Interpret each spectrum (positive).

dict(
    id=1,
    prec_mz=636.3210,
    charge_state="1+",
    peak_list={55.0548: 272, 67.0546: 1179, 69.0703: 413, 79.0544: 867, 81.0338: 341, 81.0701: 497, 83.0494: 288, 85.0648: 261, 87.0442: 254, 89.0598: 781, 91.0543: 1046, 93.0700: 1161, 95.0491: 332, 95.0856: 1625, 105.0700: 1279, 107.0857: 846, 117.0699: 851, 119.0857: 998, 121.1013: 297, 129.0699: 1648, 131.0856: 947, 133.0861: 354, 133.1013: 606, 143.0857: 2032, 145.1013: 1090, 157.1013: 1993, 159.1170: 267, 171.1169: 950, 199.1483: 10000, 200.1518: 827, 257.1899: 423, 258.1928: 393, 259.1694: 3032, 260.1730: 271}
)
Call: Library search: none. Tentative formulas, best first: C29H50NO14+ (score 0.63, explains 96%). If right, neutral C29H46O14, [M+NH4]+. Assuming C29H50NO14+: fragment formulas: 259.1694 C17H23O2+, 257.1899 C18H25O+, 199.1483 C15H19+, 171.1169 C13H15+, 157.1013 C12H13+, 145.1013 C11H13+, 143.0857 C11H11+, 131.0856 C10H11+, 129.0699 C10H9+, 119.0857 C9H11+, 117.0699 C9H9+, 107.0857 C8H11+, 105.0700 C8H9+, 95.0856 C7H11+, 93.0700 C7H9+, 91.0543 C7H7+, 89.0598 C4H9O2+, 81.0701 C6H9+, 79.0544 C6H7+, 69.0703 C5H9+, 67.0546 C5H7+. Retention time: 5.7 min.

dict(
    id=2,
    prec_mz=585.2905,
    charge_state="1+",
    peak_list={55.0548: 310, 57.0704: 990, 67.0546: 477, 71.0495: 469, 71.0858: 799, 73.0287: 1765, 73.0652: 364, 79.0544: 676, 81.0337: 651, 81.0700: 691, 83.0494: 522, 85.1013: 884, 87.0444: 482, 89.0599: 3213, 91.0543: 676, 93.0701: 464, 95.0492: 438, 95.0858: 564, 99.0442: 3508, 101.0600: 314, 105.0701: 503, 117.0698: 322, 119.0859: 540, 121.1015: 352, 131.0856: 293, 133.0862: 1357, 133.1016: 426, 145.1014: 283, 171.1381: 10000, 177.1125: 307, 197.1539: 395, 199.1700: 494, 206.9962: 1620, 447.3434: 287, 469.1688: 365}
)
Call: Tentative composition C29H45O12+. (p = 0.87). Retention time: 5.8 min.
Annotated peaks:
  57.0704: C4H9+
  67.0546: C5H7+
  71.0495: C4H7O+
  71.0858: C5H11+
  73.0287: C3H5O2+
  79.0544: C6H7+
  81.0337: C5H5O+
  81.0700: C6H9+
  83.0494: C5H7O+
  85.1013: C6H13+
  87.0444: C4H7O2+
  89.0599: C4H9O2+
  91.0543: C7H7+
  93.0701: C7H9+
  95.0492: C6H7O+
  95.0858: C7H11+
  99.0442: C5H7O2+
  105.0701: C8H9+
  119.0859: C9H11+
  171.1381: C10H19O2+
  199.1700: C12H23O2+

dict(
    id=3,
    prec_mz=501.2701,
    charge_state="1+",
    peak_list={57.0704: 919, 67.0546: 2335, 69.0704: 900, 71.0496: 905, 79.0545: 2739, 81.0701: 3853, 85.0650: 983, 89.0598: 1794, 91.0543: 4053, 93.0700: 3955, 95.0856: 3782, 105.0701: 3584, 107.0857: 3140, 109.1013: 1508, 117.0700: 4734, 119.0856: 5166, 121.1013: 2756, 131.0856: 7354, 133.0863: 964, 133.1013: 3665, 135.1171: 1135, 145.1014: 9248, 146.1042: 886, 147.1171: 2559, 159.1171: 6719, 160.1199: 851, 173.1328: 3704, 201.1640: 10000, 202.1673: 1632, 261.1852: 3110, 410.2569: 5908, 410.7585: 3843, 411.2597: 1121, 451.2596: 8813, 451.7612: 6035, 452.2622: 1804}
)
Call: Tentative composition C25H41O10+. (p = 0.59). Retention time: 5.9 min.
Annotated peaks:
  57.0704: C4H9+
  67.0546: C5H7+
  69.0704: C5H9+
  71.0496: C4H7O+
  79.0545: C6H7+
  81.0701: C6H9+
  85.0650: C5H9O+
  89.0598: C4H9O2+
  91.0543: C7H7+
  93.0700: C7H9+
  95.0856: C7H11+
  105.0701: C8H9+
  107.0857: C8H11+
  109.1013: C8H13+
  117.0700: C9H9+
  119.0856: C9H11+
  121.1013: C9H13+
  131.0856: C10H11+
  135.1171: C10H15+
  145.1014: C11H13+
  147.1171: C11H15+
  159.1171: C12H15+
  173.1328: C13H17+
  201.1640: C15H21+
  261.1852: C17H25O2+

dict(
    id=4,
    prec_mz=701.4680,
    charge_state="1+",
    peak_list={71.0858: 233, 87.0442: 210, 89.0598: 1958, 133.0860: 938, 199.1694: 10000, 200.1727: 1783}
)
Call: [M+H]+ of C34H68O14, probably CCCCCCCCCC(=O)OCCOCCOCCOCCOCCOCCOCCOCCOCCOCCOCCOCCO. (p = 0.75). Retention time: 6.0 min.
Annotated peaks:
  89.0598: C4H9O2+
  199.1694: C12H23O2+
Structure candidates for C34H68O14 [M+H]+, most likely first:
  CCCCCCCCCC(=O)OCCOCCOCCOCCOCCOCCOCCOCCOCCOCCOCCOCCO, p=75%
  other, p=25%

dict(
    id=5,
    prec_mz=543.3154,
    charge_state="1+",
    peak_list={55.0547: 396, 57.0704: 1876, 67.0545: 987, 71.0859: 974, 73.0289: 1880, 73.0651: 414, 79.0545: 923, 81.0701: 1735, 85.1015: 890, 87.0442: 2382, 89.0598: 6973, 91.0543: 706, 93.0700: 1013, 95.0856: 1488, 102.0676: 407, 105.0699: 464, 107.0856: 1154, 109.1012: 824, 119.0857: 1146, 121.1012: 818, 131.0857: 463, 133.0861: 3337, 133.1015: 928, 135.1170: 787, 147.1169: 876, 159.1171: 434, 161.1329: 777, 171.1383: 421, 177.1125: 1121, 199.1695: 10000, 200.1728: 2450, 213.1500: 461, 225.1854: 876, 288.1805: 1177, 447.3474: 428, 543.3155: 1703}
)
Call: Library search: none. Tentative formulas, best first: C28H47O10+ (score 0.80, explains 90%). Assuming C28H47O10+: fragments: 225.1854 C14H25O2+, 199.1695 C12H23O2+, 171.1383 C10H19O2+, 161.1329 C12H17+, 159.1171 C12H15+, 147.1169 C11H15+, 135.1170 C10H15+, 131.0857 C10H11+, 121.1012 C9H13+, 119.0857 C9H11+, 109.1012 C8H13+, 107.0856 C8H11+, 105.0699 C8H9+, 95.0856 C7H11+, 93.0700 C7H9+, 91.0543 C7H7+, 89.0598 C4H9O2+, 87.0442 C4H7O2+, 85.1015 C6H13+, 81.0701 C6H9+, 79.0545 C6H7+, 73.0651 C4H9O+, 73.0289 C3H5O2+, 71.0859 C5H11+, 67.0545 C5H7+, 57.0704 C4H9+. Retention time: 6.2 min.

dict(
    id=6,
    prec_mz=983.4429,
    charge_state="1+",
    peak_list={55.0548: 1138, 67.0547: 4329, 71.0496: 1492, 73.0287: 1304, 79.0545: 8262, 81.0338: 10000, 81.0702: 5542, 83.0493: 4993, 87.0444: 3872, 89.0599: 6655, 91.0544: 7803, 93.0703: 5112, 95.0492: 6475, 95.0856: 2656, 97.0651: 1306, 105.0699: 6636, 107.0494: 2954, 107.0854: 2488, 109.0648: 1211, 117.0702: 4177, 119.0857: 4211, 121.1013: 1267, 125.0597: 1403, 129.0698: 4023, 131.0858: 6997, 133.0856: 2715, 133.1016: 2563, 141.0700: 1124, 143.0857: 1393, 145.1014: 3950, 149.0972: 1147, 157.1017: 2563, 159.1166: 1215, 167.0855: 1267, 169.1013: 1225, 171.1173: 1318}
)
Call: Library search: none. Formula: undetermined. Low-mass fragments fit 171.1173 C13H15+, 169.1013 C13H13+, 159.1166 C12H15+, 157.1017 C12H13+, 145.1014 C11H13+, 143.0857 C11H11+, 141.0700 C11H9+, 131.0858 C10H11+, 129.0698 C10H9+, 125.0597 C7H9O2+, 121.1013 C9H13+, 119.0857 C9H11+, 117.0702 C9H9+, 109.0648 C7H9O+, 107.0854 C8H11+, 107.0494 C7H7O+, 105.0699 C8H9+, 97.0651 C6H9O+, 95.0856 C7H11+, 95.0492 C6H7O+, 93.0703 C7H9+, 91.0544 C7H7+, 89.0599 C4H9O2+, 87.0444 C4H7O2+, 83.0493 C5H7O+, 81.0702 C6H9+, 81.0338 C5H5O+, 79.0545 C6H7+, 73.0287 C3H5O2+, 71.0496 C4H7O+, 67.0547 C5H7+, 55.0548 C4H7+. Often a marker: 91.0544 (benzyl or tropylium), 89.0599 (polyethylene glycol unit); isomers are possible. Retention time: 6.2 min.

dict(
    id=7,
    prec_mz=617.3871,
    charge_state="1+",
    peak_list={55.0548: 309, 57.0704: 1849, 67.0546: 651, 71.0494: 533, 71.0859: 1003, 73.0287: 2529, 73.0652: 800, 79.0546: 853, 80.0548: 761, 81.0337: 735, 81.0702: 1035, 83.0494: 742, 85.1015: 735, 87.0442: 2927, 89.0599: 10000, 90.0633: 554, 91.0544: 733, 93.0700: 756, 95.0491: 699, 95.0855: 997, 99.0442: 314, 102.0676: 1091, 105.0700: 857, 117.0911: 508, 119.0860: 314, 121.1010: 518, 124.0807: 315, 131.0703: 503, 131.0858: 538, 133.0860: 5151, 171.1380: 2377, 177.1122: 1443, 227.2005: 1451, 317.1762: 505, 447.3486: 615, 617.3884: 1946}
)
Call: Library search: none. Tentative formulas, best first: C32H57O11+ (score 0.21, explains 97%). Low-mass fragments fit 171.1380 C10H19O2+, 131.0858 C10H11+, 131.0703 C6H11O3+, 121.1010 C9H13+, 117.0911 C6H13O2+, 105.0700 C8H9+, 95.0855 C7H11+, 95.0491 C6H7O+, 93.0700 C7H9+, 91.0544 C7H7+, 89.0599 C4H9O2+, 87.0442 C4H7O2+, 85.1015 C6H13+, 83.0494 C5H7O+, 81.0702 C6H9+, 81.0337 C5H5O+, 79.0546 C6H7+, 73.0652 C4H9O+, 73.0287 C3H5O2+, 71.0859 C5H11+, 71.0494 C4H7O+, 67.0546 C5H7+, 57.0704 C4H9+. Often a marker: 89.0599 (polyethylene glycol unit); isomers are possible. Retention time: 6.2 min.

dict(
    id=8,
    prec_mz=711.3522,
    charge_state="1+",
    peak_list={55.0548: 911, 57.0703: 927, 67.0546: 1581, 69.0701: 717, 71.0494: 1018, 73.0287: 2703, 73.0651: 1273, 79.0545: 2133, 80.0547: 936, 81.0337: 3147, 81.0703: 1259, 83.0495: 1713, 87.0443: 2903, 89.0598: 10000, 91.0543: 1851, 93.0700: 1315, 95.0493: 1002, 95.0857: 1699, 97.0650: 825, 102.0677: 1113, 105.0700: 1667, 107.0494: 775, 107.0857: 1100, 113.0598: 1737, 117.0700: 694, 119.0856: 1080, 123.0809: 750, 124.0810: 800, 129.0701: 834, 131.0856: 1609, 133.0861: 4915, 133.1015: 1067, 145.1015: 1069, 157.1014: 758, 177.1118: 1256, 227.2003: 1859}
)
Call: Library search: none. Tentative formulas, best first: C43H51O9+ (score 0.49, explains 100%). Low-mass fragments fit 157.1014 C12H13+, 145.1015 C11H13+, 131.0856 C10H11+, 129.0701 C10H9+, 123.0809 C8H11O+, 119.0856 C9H11+, 117.0700 C9H9+, 113.0598 C6H9O2+, 107.0857 C8H11+, 107.0494 C7H7O+, 105.0700 C8H9+, 97.0650 C6H9O+, 95.0857 C7H11+, 95.0493 C6H7O+, 93.0700 C7H9+, 91.0543 C7H7+, 89.0598 C4H9O2+, 87.0443 C4H7O2+, 83.0495 C5H7O+, 81.0703 C6H9+, 81.0337 C5H5O+, 79.0545 C6H7+, 73.0651 C4H9O+, 73.0287 C3H5O2+, 71.0494 C4H7O+, 69.0701 C5H9+, 67.0546 C5H7+, 57.0703 C4H9+, 55.0548 C4H7+. Often a marker: 91.0543 (benzyl or tropylium), 89.0598 (polyethylene glycol unit); isomers are possible. Retention time: 6.2 min.

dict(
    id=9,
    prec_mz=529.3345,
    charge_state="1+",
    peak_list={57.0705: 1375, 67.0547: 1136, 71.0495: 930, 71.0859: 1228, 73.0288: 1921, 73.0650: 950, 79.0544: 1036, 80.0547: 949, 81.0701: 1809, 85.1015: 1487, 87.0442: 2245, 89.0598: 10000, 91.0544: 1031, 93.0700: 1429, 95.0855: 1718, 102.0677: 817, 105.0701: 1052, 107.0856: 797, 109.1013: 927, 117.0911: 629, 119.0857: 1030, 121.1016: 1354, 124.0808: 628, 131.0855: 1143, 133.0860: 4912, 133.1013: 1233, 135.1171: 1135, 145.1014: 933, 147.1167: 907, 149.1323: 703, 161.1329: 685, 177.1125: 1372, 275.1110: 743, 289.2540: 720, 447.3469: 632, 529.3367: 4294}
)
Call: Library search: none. Tentative formulas, best first: C26H50NaO9+ (score 0.09, explains 100%). Low-mass fragments fit 161.1329 C12H17+, 149.1323 C11H17+, 147.1167 C11H15+, 145.1014 C11H13+, 135.1171 C10H15+, 131.0855 C10H11+, 121.1016 C9H13+, 119.0857 C9H11+, 117.0911 C6H13O2+, 109.1013 C8H13+, 107.0856 C8H11+, 105.0701 C8H9+, 95.0855 C7H11+, 93.0700 C7H9+, 91.0544 C7H7+, 89.0598 C4H9O2+, 87.0442 C4H7O2+, 85.1015 C6H13+, 81.0701 C6H9+, 79.0544 C6H7+, 73.0650 C4H9O+, 73.0288 C3H5O2+, 71.0859 C5H11+, 71.0495 C4H7O+, 67.0547 C5H7+, 57.0705 C4H9+. Often a marker: 89.0598 (polyethylene glycol unit); isomers are possible. Retention time: 6.2 min.

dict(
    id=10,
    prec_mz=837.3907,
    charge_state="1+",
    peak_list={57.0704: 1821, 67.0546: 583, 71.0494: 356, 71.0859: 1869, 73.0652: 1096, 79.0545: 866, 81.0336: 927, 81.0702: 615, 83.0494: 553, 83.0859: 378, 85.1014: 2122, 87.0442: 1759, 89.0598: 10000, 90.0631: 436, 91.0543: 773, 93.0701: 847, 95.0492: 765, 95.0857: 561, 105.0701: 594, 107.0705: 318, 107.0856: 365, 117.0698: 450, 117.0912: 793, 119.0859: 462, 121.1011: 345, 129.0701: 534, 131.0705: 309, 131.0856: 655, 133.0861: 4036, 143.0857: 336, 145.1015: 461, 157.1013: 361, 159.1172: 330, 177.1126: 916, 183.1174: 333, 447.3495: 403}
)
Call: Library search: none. Formula: undetermined. Low-mass fragments fit 131.0856 C10H11+, 129.0701 C10H9+, 117.0912 C6H13O2+, 105.0701 C8H9+, 95.0857 C7H11+, 95.0492 C6H7O+, 93.0701 C7H9+, 91.0543 C7H7+, 89.0598 C4H9O2+, 87.0442 C4H7O2+, 85.1014 C6H13+, 83.0494 C5H7O+, 81.0702 C6H9+, 81.0336 C5H5O+, 79.0545 C6H7+, 73.0652 C4H9O+, 71.0859 C5H11+, 67.0546 C5H7+, 57.0704 C4H9+. Often a marker: 89.0598 (polyethylene glycol unit); isomers are possible. Retention time: 6.2 min.

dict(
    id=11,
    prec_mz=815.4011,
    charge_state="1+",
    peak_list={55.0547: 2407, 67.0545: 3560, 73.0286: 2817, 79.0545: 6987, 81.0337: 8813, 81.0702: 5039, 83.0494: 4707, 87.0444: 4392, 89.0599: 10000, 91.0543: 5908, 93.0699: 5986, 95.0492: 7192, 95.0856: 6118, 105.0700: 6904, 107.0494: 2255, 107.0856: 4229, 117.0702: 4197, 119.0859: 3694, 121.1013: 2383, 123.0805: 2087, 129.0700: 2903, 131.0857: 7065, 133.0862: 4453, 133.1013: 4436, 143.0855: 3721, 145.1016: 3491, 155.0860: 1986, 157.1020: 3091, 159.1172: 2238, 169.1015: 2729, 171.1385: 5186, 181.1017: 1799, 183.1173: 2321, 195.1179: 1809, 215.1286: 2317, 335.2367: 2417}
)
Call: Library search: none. Formula: undetermined. Low-mass fragments fit 171.1385 C10H19O2+, 169.1015 C13H13+, 159.1172 C12H15+, 155.0860 C12H11+, 145.1016 C11H13+, 143.0855 C11H11+, 131.0857 C10H11+, 129.0700 C10H9+, 123.0805 C8H11O+, 121.1013 C9H13+, 119.0859 C9H11+, 117.0702 C9H9+, 107.0856 C8H11+, 107.0494 C7H7O+, 105.0700 C8H9+, 95.0856 C7H11+, 95.0492 C6H7O+, 93.0699 C7H9+, 91.0543 C7H7+, 89.0599 C4H9O2+, 87.0444 C4H7O2+, 83.0494 C5H7O+, 81.0702 C6H9+, 81.0337 C5H5O+, 79.0545 C6H7+, 73.0286 C3H5O2+, 67.0545 C5H7+, 55.0547 C4H7+. Often a marker: 91.0543 (benzyl or tropylium), 89.0599 (polyethylene glycol unit); isomers are possible. Retention time: 6.2 min.

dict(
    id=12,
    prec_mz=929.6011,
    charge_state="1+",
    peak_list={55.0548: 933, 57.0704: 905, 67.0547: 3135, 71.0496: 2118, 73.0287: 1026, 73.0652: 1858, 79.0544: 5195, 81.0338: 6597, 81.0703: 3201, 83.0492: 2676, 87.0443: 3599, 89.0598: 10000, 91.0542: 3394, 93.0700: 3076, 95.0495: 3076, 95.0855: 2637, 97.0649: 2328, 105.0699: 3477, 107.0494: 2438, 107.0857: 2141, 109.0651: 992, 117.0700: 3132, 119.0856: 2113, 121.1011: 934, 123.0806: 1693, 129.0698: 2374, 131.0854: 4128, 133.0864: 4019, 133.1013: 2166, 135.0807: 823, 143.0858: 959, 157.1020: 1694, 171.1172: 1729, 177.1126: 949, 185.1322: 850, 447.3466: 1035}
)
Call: C44H90NaO18+; most likely C44H90O18 as [M+Na]+. No structure assigned. This ion alone may not settle the call. (p = 0.76). Retention time: 6.2 min.
Annotated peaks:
  55.0548: C4H7+
  57.0704: C4H9+
  67.0547: C5H7+
  71.0496: C4H7O+
  73.0287: C3H5O2+
  73.0652: C4H9O+
  79.0544: C6H7+
  81.0338: C5H5O+
  81.0703: C6H9+
  83.0492: C5H7O+
  87.0443: C4H7O2+
  89.0598: C4H9O2+
  91.0542: C7H7+
  93.0700: C7H9+
  95.0495: C6H7O+
  95.0855: C7H11+
  97.0649: C6H9O+
  105.0699: C8H9+
  107.0494: C7H7O+
  107.0857: C8H11+
  109.0651: C7H9O+
  117.0700: C9H9+
  119.0856: C9H11+
  121.1011: C9H13+
  123.0806: C8H11O+
  129.0698: C10H9+
  131.0854: C10H11+
  135.0807: C9H11O+
  143.0858: C11H11+
  157.1020: C12H13+
  171.1172: C13H15+
  185.1322: C14H17+

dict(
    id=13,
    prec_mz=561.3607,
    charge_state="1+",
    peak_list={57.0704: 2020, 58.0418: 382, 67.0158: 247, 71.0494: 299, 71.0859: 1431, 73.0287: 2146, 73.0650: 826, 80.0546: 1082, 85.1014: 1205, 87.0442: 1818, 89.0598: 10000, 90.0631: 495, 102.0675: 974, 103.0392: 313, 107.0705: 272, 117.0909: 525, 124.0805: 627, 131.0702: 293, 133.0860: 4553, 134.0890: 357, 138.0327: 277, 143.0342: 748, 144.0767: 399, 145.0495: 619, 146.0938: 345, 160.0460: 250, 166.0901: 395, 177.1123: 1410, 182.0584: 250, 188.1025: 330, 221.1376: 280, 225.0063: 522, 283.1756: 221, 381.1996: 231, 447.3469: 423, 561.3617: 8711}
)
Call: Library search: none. Tentative formulas, best first: C29H53O10+ (score 0.12, explains 80%). Low-mass fragments fit 143.0342 C6H7O4+, 117.0909 C6H13O2+, 89.0598 C4H9O2+, 87.0442 C4H7O2+, 85.1014 C6H13+, 73.0650 C4H9O+, 73.0287 C3H5O2+, 71.0859 C5H11+, 57.0704 C4H9+. Often a marker: 89.0598 (polyethylene glycol unit); isomers are possible. Retention time: 6.4 min.

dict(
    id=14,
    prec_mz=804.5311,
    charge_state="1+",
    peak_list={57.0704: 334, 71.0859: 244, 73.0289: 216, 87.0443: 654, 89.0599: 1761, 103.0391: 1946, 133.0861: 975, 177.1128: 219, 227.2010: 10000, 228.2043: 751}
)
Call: [M+NH4]+ of C38H74O16; a weak lead is CCCCCCCCCCCC(=O)OCCOCCOCCOCCOCCOCCOCCOCCOCCOCCOCCOCCOCC(=O)O or something close to it. (p = 0.64). Retention time: 6.7 min.
Annotated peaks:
  87.0443: C4H7O2+
  89.0599: C4H9O2+
  103.0391: C4H7O3+
  227.2010: C14H27O2+
Structure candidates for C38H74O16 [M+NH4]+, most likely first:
  CCCCCCCCCCCC(=O)OCCOCCOCCOCCOCCOCCOCCOCCOCCOCCOCCOCCOCC(=O)O, p=64%
  other, p=36%

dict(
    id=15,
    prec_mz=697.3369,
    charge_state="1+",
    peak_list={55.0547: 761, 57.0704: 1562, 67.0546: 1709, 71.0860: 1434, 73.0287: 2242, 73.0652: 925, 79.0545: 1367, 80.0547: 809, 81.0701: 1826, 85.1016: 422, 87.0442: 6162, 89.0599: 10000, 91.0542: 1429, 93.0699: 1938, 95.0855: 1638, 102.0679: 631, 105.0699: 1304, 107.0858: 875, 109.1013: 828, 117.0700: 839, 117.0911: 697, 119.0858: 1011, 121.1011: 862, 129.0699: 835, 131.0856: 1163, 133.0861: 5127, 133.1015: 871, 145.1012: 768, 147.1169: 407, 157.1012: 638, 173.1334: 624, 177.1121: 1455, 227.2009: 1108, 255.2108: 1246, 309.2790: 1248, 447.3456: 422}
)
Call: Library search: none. Tentative formulas, best first: C42H49O9+ (score 0.53, explains 100%); C30H53N2O16+ (score 0.15, explains 100%). If right, neutral C42H48O9, [M+H]+. Assuming C42H49O9+: assigned ions: 309.2790 C20H37O2+, 255.2108 C19H27+, 227.2009 C14H27O2+, 173.1334 C13H17+, 157.1012 C12H13+, 147.1169 C11H15+, 145.1012 C11H13+, 131.0856 C10H11+, 129.0699 C10H9+, 121.1011 C9H13+, 119.0858 C9H11+, 117.0911 C6H13O2+, 117.0700 C9H9+, 109.1013 C8H13+, 107.0858 C8H11+, 105.0699 C8H9+, 95.0855 C7H11+, 93.0699 C7H9+, 91.0542 C7H7+, 87.0442 C4H7O2+, 85.1016 C6H13+, 81.0701 C6H9+, 79.0545 C6H7+, 73.0652 C4H9O+, 73.0287 C3H5O2+, 71.0860 C5H11+, 67.0546 C5H7+, 57.0704 C4H9+, 55.0547 C4H7+. Retention time: 6.9 min.

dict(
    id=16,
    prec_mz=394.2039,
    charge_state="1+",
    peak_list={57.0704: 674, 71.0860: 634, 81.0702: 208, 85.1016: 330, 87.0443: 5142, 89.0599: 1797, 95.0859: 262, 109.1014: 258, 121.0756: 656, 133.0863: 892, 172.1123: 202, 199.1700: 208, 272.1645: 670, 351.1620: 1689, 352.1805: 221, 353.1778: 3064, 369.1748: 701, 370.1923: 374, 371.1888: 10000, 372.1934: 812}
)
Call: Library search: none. Formula: undetermined. Low-mass fragments fit 121.0756 C7H9N2+, 89.0599 C4H9O2+, 87.0443 C4H7O2+, 71.0860 C5H11+, 57.0704 C4H9+. Often a marker: 89.0599 (polyethylene glycol unit); isomers are possible. Retention time: 7.2 min.

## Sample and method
Organism or sample type: Homo sapiens
Acquired on: Q Exactive
Material: feces
Method: C18 RP-UHPLC Q Exactive positive
Extract: 50% ethanol
Swab type: S1
Study: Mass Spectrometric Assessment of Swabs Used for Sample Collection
Tags: Swab, metabolomics, GNPS, feces
